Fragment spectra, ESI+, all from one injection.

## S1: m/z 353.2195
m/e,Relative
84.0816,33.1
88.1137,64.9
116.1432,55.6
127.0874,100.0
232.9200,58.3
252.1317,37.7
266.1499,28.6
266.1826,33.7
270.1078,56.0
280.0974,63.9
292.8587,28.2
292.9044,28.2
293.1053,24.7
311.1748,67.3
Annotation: Losses from the precursor: C3H6 to 311.1748. Fragments with one fitting formula: 127.0874 C6H11N2O+, 116.1432 C7H18N+, 84.0816 C5H10N+. Commonly read as 84.0816 (lysine or pipecolate immonium), though other structures fit. No confident formula. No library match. Retention time: 15.0 min.

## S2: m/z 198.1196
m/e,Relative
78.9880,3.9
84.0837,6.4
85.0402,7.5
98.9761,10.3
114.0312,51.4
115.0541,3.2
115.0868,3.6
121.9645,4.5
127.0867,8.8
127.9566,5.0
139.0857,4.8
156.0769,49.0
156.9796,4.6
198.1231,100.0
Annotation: Fragments with one fitting formula: 115.0868 C5H11N2O+. No confident formula. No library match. Retention time: 15.8 min.

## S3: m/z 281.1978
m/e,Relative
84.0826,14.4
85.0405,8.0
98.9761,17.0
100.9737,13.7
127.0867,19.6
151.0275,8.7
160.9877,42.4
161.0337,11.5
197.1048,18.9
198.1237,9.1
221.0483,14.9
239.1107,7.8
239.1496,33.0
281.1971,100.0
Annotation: Fragments with one fitting formula: 85.0405 C3H5N2O+. No confident formula. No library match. Retention time: 16.5 min.

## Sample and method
Species: Homo sapiens
Method: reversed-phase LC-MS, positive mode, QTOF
Material: plasma
Treatment: rest
Clinical group: healthy control
Dataset: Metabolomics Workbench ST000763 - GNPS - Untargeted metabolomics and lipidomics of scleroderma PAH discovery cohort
